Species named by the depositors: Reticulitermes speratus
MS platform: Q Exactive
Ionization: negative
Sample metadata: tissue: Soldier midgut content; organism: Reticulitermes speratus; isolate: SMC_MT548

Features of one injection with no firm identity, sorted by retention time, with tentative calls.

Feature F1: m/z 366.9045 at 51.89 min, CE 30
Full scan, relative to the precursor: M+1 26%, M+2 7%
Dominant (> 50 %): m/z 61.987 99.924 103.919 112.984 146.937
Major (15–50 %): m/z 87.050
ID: Likely inorganic or metal-containing ion.

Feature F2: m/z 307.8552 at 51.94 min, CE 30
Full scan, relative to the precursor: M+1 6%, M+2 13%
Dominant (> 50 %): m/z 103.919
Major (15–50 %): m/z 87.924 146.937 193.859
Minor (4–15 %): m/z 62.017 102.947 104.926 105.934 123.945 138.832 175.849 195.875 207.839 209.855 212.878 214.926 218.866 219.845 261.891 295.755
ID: Likely inorganic or metal-containing ion.

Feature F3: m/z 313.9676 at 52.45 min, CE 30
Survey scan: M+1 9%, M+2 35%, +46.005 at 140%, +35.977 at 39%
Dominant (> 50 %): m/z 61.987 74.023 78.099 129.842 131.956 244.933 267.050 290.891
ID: Likely inorganic or metal-containing ion.

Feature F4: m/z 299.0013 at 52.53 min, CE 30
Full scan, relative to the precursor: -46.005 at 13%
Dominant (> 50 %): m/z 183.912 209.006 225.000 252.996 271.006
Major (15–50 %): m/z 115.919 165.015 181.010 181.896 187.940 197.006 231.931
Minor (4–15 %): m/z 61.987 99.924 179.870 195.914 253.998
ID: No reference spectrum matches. No formula scored well. Precursor loses CO to 271.006, CH2O2 to 252.996, C2H2O3 to 225.000.

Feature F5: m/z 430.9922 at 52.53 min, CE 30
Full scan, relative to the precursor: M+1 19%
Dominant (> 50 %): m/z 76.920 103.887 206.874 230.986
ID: Likely inorganic or metal-containing ion.

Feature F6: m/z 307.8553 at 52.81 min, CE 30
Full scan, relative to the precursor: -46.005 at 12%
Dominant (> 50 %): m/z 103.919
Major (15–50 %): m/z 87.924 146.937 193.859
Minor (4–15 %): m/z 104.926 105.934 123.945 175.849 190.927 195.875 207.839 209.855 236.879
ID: Likely inorganic or metal-containing ion.

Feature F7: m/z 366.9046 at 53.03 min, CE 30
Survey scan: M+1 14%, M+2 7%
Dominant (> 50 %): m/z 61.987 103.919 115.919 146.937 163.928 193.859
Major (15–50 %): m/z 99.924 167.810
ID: Likely inorganic or metal-containing ion.

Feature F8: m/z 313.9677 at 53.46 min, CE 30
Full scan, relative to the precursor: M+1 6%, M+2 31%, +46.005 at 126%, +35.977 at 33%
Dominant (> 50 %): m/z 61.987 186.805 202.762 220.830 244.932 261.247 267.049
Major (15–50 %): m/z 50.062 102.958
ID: Likely inorganic or metal-containing ion.

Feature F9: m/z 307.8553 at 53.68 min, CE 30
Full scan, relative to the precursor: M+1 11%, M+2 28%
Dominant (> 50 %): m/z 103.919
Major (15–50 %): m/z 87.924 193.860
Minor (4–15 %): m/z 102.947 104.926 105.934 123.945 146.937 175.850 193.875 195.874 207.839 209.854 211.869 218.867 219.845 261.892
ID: Likely inorganic or metal-containing ion.

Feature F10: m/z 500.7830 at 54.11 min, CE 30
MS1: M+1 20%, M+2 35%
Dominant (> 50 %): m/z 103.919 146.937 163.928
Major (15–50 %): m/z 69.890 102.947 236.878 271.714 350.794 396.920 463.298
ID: Likely inorganic or metal-containing ion.

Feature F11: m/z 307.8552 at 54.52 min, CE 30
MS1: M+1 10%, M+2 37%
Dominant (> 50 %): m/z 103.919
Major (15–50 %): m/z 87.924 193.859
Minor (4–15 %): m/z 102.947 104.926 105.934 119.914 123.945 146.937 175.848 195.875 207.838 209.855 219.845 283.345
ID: Likely inorganic or metal-containing ion.

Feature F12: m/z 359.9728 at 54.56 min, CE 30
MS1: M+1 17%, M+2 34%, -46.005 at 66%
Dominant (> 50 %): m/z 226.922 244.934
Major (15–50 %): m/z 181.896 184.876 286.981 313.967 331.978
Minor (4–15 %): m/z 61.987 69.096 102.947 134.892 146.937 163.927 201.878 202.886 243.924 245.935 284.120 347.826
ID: Likely inorganic or metal-containing ion.

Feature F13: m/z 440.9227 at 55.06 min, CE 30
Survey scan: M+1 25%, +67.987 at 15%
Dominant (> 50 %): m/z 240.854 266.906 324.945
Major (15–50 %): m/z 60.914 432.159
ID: Likely inorganic or metal-containing ion.

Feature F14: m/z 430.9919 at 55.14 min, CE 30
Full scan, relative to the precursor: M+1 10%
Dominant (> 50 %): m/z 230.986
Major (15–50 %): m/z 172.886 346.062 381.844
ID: Likely inorganic or metal-containing ion.

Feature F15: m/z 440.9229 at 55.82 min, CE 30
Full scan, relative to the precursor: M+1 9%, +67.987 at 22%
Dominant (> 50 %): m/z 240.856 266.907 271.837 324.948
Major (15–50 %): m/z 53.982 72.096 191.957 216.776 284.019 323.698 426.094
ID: Likely inorganic or metal-containing ion.

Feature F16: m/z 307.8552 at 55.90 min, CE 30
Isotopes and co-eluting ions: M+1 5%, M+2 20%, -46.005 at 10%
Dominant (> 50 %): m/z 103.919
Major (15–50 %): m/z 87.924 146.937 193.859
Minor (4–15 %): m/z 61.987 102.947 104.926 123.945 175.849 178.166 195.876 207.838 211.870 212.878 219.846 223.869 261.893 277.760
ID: Likely inorganic or metal-containing ion.
